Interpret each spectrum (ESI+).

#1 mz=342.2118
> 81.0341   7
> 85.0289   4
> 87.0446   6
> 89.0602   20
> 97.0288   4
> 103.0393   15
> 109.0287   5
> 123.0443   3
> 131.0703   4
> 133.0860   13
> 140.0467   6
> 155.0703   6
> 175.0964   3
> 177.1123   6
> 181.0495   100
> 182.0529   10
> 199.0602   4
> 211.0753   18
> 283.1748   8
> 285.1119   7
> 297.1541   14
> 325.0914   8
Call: Tentative composition C14H32NO8+. Confidence 0.67. Elutes at 1.8 min.
Fragment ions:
297.1541: C12H25O8+ loss of C2H7N
283.1748: C12H27O7+ loss of C2H5NO
181.0495: C9H9O4+
177.1123: C8H17O4+
155.0703: C8H11O3+
131.0703: C6H11O3+
109.0287: C6H5O2+
103.0393: C4H7O3+
89.0602: C4H9O2+
87.0446: C4H7O2+
85.0289: C4H5O2+
81.0341: C5H5O+

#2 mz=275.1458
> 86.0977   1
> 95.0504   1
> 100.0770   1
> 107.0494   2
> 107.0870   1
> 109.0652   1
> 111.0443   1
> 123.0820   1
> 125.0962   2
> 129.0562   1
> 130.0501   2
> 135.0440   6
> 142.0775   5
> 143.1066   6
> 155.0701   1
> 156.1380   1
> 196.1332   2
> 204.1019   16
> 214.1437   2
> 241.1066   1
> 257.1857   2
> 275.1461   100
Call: The ion is C11H24NaO6+. Another ion of the same compound would help confirm this. Elutes at 1.8 min.

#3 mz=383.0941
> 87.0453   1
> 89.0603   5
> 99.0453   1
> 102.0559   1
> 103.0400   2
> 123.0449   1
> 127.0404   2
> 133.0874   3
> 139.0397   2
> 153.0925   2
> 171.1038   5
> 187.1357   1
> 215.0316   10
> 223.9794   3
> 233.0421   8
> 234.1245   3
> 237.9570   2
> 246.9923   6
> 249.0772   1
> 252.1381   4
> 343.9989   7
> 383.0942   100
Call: The ion is C15H20NaO10+. Another ion of the same compound would help confirm this. Elutes at 1.8 min.

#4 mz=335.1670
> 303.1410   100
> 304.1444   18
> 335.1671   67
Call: Neutral losses: CH4O to 303.1410. Formula candidates: C19H27O3S+, score 0.18. Elutes at 1.8 min.

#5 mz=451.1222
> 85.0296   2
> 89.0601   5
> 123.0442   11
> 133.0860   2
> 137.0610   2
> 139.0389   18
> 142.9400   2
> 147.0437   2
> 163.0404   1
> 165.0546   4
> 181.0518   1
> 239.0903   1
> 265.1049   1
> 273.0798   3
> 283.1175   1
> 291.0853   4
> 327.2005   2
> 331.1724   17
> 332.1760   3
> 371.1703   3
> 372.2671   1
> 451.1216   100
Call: Small ions: 123.0442 C7H7O2+, 89.0601 C4H9O2+. Possible markers: 89.0601 (polyethylene glycol unit). Elutes at 1.9 min.

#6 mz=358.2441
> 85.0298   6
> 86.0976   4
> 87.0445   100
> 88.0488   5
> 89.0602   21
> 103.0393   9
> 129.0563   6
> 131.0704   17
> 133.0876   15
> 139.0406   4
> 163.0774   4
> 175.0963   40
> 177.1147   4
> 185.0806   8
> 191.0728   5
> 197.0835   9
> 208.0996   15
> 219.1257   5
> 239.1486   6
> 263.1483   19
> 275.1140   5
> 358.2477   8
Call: Small ions: 131.0704 C6H11O3+, 103.0393 C4H7O3+, 89.0602 C4H9O2+, 87.0445 C4H7O2+. Possible markers: 89.0602 (polyethylene glycol unit). Elutes at 1.9 min.

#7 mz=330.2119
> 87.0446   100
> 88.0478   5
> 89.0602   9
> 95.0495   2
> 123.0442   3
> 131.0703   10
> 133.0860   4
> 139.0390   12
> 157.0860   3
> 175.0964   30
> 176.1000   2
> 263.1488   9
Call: Tentative composition C13H32NO8+. Another ion of the same compound would help confirm this. Confidence 0.75. Elutes at 1.9 min.
Fragment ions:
263.1488: C12H23O6+ loss of CH9NO2
175.0964: C8H15O4+
139.0390: C7H7O3+
131.0703: C6H11O3+
89.0602: C4H9O2+
87.0446: C4H7O2+

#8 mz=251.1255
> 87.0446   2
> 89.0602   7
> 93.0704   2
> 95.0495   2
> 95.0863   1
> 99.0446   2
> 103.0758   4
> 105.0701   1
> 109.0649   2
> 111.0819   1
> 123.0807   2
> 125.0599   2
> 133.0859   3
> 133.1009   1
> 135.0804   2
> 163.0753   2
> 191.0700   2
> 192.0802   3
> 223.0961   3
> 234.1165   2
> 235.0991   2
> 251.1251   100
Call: Ion C12H20NaO4+, likely [M+Na]+ of C12H20O4; structure open. A better scan would help confirm this. Confidence 0.77. Elutes at 1.9 min.
Fragment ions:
251.1251: C12H20NaO4+ (precursor)
163.0753: C10H11O2+ loss of C2H9NaO2
135.0804: C9H11O+
125.0599: C7H9O2+
123.0807: C8H11O+
109.0649: C7H9O+
105.0701: C8H9+
103.0758: C5H11O2+
99.0446: C5H7O2+
95.0863: C7H11+
95.0495: C6H7O+
93.0704: C7H9+
89.0602: C4H9O2+
87.0446: C4H7O2+

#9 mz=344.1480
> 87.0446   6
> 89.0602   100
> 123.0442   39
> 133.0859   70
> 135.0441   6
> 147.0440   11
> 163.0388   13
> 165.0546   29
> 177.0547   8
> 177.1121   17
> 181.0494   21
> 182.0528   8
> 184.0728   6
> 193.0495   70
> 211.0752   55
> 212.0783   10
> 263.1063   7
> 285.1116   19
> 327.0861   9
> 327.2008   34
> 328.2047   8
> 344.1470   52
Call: Probably not a sample metabolite as such: calcium adduct ion, CaC13H26N3O5+. Confidence 0.60. Elutes at 1.9 min.

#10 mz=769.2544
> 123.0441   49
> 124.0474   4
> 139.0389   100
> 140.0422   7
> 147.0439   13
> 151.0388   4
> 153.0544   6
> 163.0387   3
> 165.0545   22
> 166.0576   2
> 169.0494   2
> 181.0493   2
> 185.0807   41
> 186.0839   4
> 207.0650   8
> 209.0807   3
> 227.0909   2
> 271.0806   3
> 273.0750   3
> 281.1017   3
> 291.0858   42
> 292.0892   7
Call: Tentative composition C35H45O19+. Confidence 0.67. Elutes at 1.9 min.
Fragment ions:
291.0858: C15H15O6+
207.0650: C11H11O4+
185.0807: C9H13O4+
165.0545: C9H9O3+
153.0544: C8H9O3+
147.0439: C9H7O2+
139.0389: C7H7O3+
123.0441: C7H7O2+

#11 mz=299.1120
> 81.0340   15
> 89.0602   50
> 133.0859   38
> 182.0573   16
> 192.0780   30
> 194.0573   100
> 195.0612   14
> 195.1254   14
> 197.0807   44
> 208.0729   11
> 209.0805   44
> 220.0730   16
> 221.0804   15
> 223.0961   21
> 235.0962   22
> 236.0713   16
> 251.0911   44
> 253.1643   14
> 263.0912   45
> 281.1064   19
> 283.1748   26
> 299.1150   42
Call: Ion C14H19O7+, likely [M+H]+ of C14H18O7; structure open. Confidence 0.81. Elutes at 1.9 min.
Fragment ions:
299.1150: C14H19O7+ (precursor)
263.0912: C14H15O5+ loss of 2 H2O
251.0911: C13H15O5+ loss of CH4O2
235.0962: C13H15O4+ loss of CH2O2 + H2O
223.0961: C12H15O4+ loss of C2H4O3
221.0804: C12H13O4+ loss of C2H6O3
220.0730: C12H12O4+•
209.0805: C11H13O4+ loss of C3H6O3
208.0729: C11H12O4+•
197.0807: C10H13O4+
194.0573: C10H10O4+•
192.0780: C11H12O3+•
182.0573: C9H10O4+•
89.0602: C4H9O2+
81.0340: C5H5O+

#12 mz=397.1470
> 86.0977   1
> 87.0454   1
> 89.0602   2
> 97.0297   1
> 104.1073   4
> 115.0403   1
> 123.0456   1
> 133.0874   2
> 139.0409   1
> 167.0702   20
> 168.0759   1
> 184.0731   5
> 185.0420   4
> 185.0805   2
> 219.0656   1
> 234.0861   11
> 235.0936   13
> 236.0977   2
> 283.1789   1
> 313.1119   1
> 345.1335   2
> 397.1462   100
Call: Ion C17H26NaO9+, likely [M+Na]+ of C17H26O9; structure open. Confidence 0.77. Elutes at 2.0 min.
Ranked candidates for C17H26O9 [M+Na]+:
Dihydrosyringin, COc1cc(CCCO)cc(OC)c1OC1OC(CO)C(O)C(O)C1O, p=0.25
something else, p=0.75
Fragment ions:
397.1462: C17H26NaO9+ (precursor)
235.0936: C11H16NaO4+
234.0861: C11H15NaO4+•
185.0805: C9H13O4+
185.0420: C6H10NaO5+
184.0731: C9H12O4+•
167.0702: C9H11O3+
89.0602: C4H9O2+

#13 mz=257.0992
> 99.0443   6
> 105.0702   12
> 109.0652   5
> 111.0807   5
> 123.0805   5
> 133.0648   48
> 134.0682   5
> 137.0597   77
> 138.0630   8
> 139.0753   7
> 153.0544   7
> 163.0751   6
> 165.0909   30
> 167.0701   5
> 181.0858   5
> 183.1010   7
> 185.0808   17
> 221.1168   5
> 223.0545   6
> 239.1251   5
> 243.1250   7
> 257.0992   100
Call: Ion C10H18NaO6+, likely [M+Na]+ of C10H18O6; structure open. Another ion of the same compound would help confirm this. Confidence 0.84. Elutes at 2.0 min.
Fragment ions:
257.0992: C10H18NaO6+ (precursor)
185.0808: C9H13O4+ loss of CH5NaO2
183.1010: C10H15O3+ loss of H3NaO3
181.0858: C10H13O3+ loss of H5NaO3
167.0701: C9H11O3+ loss of CH7NaO3
165.0909: C10H13O2+ loss of H5NaO4
163.0751: C10H11O2+ loss of H7NaO4
153.0544: C8H9O3+
139.0753: C8H11O2+
137.0597: C8H9O2+
133.0648: C9H9O+
123.0805: C8H11O+
111.0807: C7H11O+
109.0652: C7H9O+
105.0702: C8H9+
99.0443: C5H7O2+

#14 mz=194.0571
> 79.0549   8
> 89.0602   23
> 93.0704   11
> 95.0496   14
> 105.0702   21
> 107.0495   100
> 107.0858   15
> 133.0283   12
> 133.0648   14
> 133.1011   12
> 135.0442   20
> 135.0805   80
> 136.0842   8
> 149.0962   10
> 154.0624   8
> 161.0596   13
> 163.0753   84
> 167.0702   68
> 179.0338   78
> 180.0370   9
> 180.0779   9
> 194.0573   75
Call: Small ions: 95.0496 C6H7O+, 89.0602 C4H9O2+, 79.0549 C6H7+. Possible markers: 89.0602 (polyethylene glycol unit). Elutes at 2.0 min.

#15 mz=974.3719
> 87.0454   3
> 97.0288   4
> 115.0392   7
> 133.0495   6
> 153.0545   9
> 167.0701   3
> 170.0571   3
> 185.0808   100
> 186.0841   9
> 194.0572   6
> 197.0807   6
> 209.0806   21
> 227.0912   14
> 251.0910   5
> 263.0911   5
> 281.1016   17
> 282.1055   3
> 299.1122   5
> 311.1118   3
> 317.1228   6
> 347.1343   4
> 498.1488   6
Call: Tentative composition C40H64NO26+. Confidence 0.67. Elutes at 2.0 min.
Fragment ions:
498.1488: C36H20NO2+
317.1228: C14H21O8+
299.1122: C14H19O7+
281.1016: C14H17O6+
263.0911: C14H15O5+
251.0910: C13H15O5+
227.0912: C11H15O5+
209.0806: C11H13O4+
197.0807: C10H13O4+
185.0808: C9H13O4+
153.0545: C8H9O3+
133.0495: C5H9O4+
115.0392: C5H7O3+

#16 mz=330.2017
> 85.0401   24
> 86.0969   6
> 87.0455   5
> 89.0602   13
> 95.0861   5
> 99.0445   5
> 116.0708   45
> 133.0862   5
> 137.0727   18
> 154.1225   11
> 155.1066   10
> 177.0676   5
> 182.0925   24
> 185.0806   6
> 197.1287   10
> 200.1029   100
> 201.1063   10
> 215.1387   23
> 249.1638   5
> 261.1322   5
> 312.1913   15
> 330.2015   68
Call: Tentative composition C15H28N3O5+. A better scan would help confirm this. Confidence 0.70. Elutes at 2.0 min.
Fragment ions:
330.2015: C15H28N3O5+ (precursor)
312.1913: C15H26N3O4+ loss of H2O
215.1387: C10H19N2O3+
200.1029: C8H14N3O3+
197.1287: C10H17N2O2+
185.0806: C9H13O4+
182.0925: C8H12N3O2+
155.1066: C9H15O2+
154.1225: C9H16NO+
116.0708: C5H10NO2+
99.0445: C5H7O2+
95.0861: C7H11+
89.0602: C4H9O2+
86.0969: C5H12N+
85.0401: C3H5N2O+

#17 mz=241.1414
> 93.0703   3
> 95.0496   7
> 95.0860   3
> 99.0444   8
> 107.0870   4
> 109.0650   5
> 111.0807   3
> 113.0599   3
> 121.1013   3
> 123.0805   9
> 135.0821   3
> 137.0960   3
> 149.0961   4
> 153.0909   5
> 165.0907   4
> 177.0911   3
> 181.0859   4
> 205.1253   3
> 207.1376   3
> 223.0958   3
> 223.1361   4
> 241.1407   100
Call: No confident match or formula. Elutes at 2.0 min.

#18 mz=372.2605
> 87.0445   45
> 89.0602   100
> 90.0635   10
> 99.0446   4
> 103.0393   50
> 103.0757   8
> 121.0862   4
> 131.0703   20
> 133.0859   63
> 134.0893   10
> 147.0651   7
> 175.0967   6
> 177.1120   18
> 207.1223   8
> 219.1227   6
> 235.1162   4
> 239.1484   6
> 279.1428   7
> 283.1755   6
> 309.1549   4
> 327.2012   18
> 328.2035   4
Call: Ion C16H38NO8+, likely [M+NH4]+ of C16H34O8; structure open. Confidence 0.82. Elutes at 2.1 min.
Ranked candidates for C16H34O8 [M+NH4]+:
CCOCCOCCOCCOCCOCCOCCOCCO, p=0.13
something else, p=0.87
Fragment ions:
327.2012: C14H31O8+ loss of C2H7N
283.1755: C12H27O7+ loss of C4H11NO
239.1484: C10H23O6+
177.1120: C8H17O4+
175.0967: C8H15O4+
147.0651: C6H11O4+
131.0703: C6H11O3+
121.0862: C5H13O3+
103.0757: C5H11O2+
103.0393: C4H7O3+
99.0446: C5H7O2+
89.0602: C4H9O2+
87.0445: C4H7O2+

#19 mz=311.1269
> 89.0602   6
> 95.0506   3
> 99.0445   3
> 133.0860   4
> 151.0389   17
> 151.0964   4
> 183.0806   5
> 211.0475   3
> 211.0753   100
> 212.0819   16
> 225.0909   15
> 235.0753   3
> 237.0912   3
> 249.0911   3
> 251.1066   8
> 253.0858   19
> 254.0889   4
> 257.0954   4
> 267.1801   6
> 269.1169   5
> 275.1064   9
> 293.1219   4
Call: Tentative composition C19H19O4+. The call may need more than this one scan. Confidence 0.60. Elutes at 2.1 min.
Fragment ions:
275.1064: C19H15O2+ loss of 2 H2O
269.1169: C17H17O3+ loss of C2H2O
253.0858: C16H13O3+ loss of C3H6O
251.1066: C17H15O2+ loss of C2H4O2
225.0909: C15H13O2+ loss of C4H6O2
211.0753: C14H11O2+
183.0806: C13H11O+
151.0389: C8H7O3+

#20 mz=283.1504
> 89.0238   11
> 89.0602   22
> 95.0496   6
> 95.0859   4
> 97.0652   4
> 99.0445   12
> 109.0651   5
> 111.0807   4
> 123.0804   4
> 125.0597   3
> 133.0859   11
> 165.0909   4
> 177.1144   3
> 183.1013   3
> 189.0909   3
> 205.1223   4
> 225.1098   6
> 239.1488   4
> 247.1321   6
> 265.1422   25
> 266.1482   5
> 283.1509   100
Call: Tentative composition C13H24NaO5+. A better scan would help confirm this. Confidence 0.79. Elutes at 2.1 min.
Fragment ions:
283.1509: C13H24NaO5+ (precursor)
265.1422: C13H22NaO4+ loss of H2O
225.1098: C10H18NaO4+ loss of C3H6O
205.1223: C13H17O2+ loss of H7NaO3
183.1013: C10H15O3+
165.0909: C10H13O2+
125.0597: C7H9O2+
123.0804: C8H11O+
111.0807: C7H11O+
109.0651: C7H9O+
99.0445: C5H7O2+
97.0652: C6H9O+
95.0859: C7H11+
95.0496: C6H7O+
89.0602: C4H9O2+
89.0238: C3H5O3+

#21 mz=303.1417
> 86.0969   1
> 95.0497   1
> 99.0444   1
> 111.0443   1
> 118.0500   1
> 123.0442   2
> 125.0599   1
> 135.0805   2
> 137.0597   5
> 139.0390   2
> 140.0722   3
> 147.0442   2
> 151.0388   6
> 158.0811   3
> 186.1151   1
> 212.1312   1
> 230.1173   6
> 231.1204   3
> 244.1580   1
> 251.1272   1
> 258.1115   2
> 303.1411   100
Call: Small ions: 125.0599 C7H9O2+, 123.0442 C7H7O2+, 118.0500 C4H8NO3+, 111.0443 C6H7O2+, 99.0444 C5H7O2+, 95.0497 C6H7O+, 86.0969 C5H12N+. Possible markers: 86.0969 (leucine or isoleucine immonium). Elutes at 2.1 min.

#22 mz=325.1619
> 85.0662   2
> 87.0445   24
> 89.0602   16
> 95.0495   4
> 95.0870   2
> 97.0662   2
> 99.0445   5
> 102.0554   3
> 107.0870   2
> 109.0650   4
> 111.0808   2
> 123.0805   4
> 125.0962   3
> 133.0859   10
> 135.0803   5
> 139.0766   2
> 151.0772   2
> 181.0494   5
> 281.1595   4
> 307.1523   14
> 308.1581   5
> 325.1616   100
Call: Tentative composition C15H26NaO6+. Confidence 0.56. Elutes at 2.1 min.
Fragment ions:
325.1616: C15H26NaO6+ (precursor)
307.1523: C15H24NaO5+ loss of H2O
135.0803: C9H11O+
123.0805: C8H11O+
111.0808: C7H11O+
109.0650: C7H9O+
99.0445: C5H7O2+
95.0495: C6H7O+
89.0602: C4H9O2+
87.0445: C4H7O2+

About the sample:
Listed for the study as a whole: Homo sapiens, environmental samples
Acquired on: Orbitrap (Q-Exactive)
Preparation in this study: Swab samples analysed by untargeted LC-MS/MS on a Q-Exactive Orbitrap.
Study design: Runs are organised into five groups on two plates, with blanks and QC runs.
Material: swab
Repository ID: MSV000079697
